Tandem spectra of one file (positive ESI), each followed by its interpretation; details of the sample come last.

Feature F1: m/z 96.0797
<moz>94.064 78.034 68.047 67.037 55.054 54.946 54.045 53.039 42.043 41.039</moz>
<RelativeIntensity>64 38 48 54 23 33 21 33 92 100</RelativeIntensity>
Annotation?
Mass differences fit C2H4 to 68.047. Fragments with one fitting formula: 55.054 C4H7+, 53.039 C4H5+, 41.039 C3H5+.

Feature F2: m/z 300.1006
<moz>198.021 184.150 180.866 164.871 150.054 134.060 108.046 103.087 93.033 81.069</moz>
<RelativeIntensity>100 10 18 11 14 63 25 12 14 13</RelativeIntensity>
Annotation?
Ion C12H18N3O4S+, likely [M+H]+ of C12H17N3O4S; structure open. Class: Benzene and substituted derivatives.
Structure candidates for C12H17N3O4S [M+H]+, most likely first: Imipenem, CC(O)C1C(=O)N2C(C(=O)O)=C(SCCNC=N)CC12, p=0.06; N-[4-(propan-2-ylcarbamoylsulfamoyl)phenyl]acetamide, CC(=O)Nc1ccc(S(=O)(=O)NC(=O)NC(C)C)cc1, p=0.04; other, p=0.90
Assigned peaks: 81.069: C6H9+; 93.033: C6H5O+; 103.087: C4H11N2O+ loss of C8H7NO3S; 134.060: C8H8NO+ loss of C4H10N2O3S; 150.054: C8H8NO2+ loss of C4H10N2O2S; 198.021: C8H8NO3S+ loss of C4H10N2O

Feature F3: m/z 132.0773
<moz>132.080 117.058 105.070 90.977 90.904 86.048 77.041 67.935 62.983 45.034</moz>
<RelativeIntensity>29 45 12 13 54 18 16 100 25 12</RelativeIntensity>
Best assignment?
Fragments with one fitting formula: 45.034 C2H5O+.

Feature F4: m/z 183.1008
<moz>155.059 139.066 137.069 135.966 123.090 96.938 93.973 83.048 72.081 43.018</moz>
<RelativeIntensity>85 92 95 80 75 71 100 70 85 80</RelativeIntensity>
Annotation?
Fragments with one fitting formula: 72.081 C4H10N+, 43.018 C2H3O+.

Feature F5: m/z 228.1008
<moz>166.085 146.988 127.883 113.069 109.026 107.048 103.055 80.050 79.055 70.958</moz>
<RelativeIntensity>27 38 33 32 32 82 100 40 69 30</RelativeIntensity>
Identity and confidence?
Ion formula probably C14H14NO2+. The call may need more than this one scan.

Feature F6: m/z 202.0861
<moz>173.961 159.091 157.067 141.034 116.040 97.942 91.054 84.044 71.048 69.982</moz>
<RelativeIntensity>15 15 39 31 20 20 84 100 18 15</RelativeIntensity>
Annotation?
Ion C12H12NO2+, likely [M+H]+ of C12H11NO2; structure open.
Assigned peaks: 84.044: C4H6NO+ loss of C8H6O; 91.054: C7H7+ loss of C5H5NO2

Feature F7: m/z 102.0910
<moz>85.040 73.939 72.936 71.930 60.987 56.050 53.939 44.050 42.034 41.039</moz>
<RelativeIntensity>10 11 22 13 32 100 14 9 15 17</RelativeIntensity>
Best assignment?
Ion formula probably C5H12NO+.
Assigned peaks: 41.039: C3H5+ loss of C2H7NO; 42.034: C2H4N+ loss of C3H8O; 44.050: C2H6N+ loss of C3H6O; 56.050: C3H6N+ loss of C2H6O

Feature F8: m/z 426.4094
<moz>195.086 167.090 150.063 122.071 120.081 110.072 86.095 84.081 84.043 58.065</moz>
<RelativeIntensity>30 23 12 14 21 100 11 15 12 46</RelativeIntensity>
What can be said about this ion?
Fragments with one fitting formula: 120.081 C8H10N+, 86.095 C5H12N+, 84.081 C5H10N+, 58.065 C3H8N+. Often a marker: 120.081 (phenylalanine immonium), 84.081 (lysine or pipecolate immonium); isomers are possible.

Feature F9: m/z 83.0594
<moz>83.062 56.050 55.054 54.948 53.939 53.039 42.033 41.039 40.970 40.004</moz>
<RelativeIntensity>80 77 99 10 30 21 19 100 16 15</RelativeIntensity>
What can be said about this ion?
Fragments with one fitting formula: 56.050 C3H6N+, 55.054 C4H7+, 53.039 C4H5+, 42.033 C2H4N+, 41.039 C3H5+.

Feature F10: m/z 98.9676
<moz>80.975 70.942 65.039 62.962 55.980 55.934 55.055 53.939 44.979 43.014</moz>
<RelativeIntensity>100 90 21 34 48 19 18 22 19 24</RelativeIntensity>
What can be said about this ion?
Likely inorganic or metal-containing ion.

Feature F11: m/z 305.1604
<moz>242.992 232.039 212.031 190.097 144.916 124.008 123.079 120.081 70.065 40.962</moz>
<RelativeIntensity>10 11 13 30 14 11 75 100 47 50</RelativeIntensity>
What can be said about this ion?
Fragments with one fitting formula: 120.081 C8H10N+, 70.065 C4H8N+. Often a marker: 120.081 (phenylalanine immonium), 70.065 (proline immonium); isomers are possible.

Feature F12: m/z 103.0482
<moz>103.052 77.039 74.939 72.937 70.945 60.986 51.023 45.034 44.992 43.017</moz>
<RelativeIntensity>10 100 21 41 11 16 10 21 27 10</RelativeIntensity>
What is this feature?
Fragments with one fitting formula: 43.017 C2H3O+.

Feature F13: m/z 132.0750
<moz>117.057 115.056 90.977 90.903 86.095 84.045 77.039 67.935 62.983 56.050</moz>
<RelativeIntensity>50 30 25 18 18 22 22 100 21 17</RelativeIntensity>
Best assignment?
Fragments with one fitting formula: 56.050 C3H6N+.

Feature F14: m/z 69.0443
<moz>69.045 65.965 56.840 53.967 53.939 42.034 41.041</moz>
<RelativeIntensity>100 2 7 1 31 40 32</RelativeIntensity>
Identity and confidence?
Ion formula probably C3H5N2+.

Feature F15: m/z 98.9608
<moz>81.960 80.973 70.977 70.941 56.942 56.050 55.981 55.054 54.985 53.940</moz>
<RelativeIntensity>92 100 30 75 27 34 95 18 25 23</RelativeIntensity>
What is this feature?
Likely inorganic or metal-containing ion.

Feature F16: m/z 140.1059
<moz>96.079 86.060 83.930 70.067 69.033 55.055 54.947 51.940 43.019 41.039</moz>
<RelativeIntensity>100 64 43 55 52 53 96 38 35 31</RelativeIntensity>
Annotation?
Fragments with one fitting formula: 86.060 C4H8NO+, 55.055 C4H7+, 41.039 C3H5+.

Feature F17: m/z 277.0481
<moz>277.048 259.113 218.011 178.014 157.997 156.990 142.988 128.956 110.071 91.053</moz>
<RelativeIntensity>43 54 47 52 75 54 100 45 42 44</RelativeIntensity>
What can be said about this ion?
Unassigned.

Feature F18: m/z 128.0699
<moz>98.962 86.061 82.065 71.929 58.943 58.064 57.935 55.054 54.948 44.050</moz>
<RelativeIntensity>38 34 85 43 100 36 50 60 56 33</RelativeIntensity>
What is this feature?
Ion formula probably C6H10NO2+. The call may need more than this one scan. Much of the strong signal is not assigned to this ion.

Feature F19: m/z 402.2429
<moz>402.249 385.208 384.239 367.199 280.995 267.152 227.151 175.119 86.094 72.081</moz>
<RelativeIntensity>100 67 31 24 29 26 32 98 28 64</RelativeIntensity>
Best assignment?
Fragments with one fitting formula: 72.081 C4H10N+.

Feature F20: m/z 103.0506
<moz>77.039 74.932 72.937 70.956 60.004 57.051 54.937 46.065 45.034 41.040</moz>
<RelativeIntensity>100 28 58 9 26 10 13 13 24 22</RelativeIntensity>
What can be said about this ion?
Fragments with one fitting formula: 45.034 C2H5O+.

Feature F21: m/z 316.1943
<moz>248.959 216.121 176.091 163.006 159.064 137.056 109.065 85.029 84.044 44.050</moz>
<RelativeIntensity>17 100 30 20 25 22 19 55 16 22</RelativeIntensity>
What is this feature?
Fragments with one fitting formula: 85.029 C4H5O2+, 84.044 C4H6NO+, 44.050 C2H6N+. Often a marker: 84.044 (glutamate or glutamine fragment); isomers are possible.

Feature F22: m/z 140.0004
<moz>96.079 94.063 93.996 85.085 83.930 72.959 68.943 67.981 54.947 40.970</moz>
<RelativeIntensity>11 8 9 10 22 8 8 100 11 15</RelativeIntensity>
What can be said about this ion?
Likely inorganic or metal-containing ion.

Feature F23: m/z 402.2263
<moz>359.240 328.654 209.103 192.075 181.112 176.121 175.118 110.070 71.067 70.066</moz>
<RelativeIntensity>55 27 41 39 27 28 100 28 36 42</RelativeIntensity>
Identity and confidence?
Not annotated.

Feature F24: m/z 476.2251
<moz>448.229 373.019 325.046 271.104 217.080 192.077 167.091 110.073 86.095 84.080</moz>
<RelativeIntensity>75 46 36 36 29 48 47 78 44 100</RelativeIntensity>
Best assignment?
Mass differences fit CO to 448.229. Fragments with one fitting formula: 86.095 C5H12N+, 84.080 C5H10N+. Often a marker: 86.095 (leucine or isoleucine immonium), 84.080 (lysine or pipecolate immonium); isomers are possible.

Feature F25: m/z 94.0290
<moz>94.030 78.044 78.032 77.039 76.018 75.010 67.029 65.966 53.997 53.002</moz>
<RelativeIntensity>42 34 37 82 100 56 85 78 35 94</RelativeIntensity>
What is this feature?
Ion formula probably C5H4NO+.

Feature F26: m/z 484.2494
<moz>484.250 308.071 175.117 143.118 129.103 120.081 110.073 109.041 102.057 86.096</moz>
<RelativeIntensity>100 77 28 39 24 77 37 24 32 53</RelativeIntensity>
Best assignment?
Fragments with one fitting formula: 129.103 C6H13N2O+, 120.081 C8H10N+, 86.096 C5H12N+. Often a marker: 120.081 (phenylalanine immonium), 86.096 (leucine or isoleucine immonium); isomers are possible.

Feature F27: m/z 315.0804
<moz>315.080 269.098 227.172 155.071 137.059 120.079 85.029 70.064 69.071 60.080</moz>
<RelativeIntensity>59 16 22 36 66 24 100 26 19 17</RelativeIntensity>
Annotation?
Fragments with one fitting formula: 85.029 C4H5O2+, 70.064 C4H8N+, 60.080 C3H10N+. Often a marker: 85.029 (the acylcarnitine marker), 70.064 (proline immonium); isomers are possible.

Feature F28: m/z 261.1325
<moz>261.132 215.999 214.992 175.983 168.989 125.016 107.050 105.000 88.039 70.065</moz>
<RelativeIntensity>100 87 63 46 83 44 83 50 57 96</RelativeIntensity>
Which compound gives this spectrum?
Fragments with one fitting formula: 107.050 C7H7O+, 88.039 C3H6NO2+, 70.065 C4H8N+. Often a marker: 70.065 (proline immonium); isomers are possible.

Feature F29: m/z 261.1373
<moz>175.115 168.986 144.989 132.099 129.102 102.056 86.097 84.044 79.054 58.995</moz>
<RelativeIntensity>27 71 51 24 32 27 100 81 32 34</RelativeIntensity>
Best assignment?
Fragments with one fitting formula: 102.056 C4H8NO2+, 86.097 C5H12N+, 84.044 C4H6NO+, 79.054 C6H7+. Often a marker: 86.097 (leucine or isoleucine immonium), 84.044 (glutamate or glutamine fragment); isomers are possible.

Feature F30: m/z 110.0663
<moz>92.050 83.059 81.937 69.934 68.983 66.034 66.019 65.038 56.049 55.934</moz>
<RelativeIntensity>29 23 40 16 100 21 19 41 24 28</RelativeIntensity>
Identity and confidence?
No annotation.

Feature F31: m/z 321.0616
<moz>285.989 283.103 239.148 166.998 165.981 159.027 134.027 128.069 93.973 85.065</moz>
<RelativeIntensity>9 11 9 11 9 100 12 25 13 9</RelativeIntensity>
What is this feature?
Unassigned.

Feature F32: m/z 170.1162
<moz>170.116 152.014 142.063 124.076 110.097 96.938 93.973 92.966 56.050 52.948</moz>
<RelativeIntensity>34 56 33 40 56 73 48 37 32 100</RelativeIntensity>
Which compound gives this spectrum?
Ion formula probably C9H16NO2+. The call may need more than this one scan. Much of the strong signal is not assigned to this ion.

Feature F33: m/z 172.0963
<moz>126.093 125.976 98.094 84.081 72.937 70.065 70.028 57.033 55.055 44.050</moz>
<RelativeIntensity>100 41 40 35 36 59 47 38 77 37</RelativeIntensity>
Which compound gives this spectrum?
Ion C8H14NO3+, likely [M+H]+ of C8H13NO3; structure open.

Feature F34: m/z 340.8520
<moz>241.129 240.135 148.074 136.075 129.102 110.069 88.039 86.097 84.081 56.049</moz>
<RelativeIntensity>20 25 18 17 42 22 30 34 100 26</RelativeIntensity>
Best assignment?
Fragments with one fitting formula: 88.039 C3H6NO2+, 86.097 C5H12N+, 84.081 C5H10N+, 56.049 C3H6N+. Often a marker: 86.097 (leucine or isoleucine immonium), 84.081 (lysine or pipecolate immonium); isomers are possible.

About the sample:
Source: Homo sapiens
Instrument: 6545 Q-TOF LC/MS
Study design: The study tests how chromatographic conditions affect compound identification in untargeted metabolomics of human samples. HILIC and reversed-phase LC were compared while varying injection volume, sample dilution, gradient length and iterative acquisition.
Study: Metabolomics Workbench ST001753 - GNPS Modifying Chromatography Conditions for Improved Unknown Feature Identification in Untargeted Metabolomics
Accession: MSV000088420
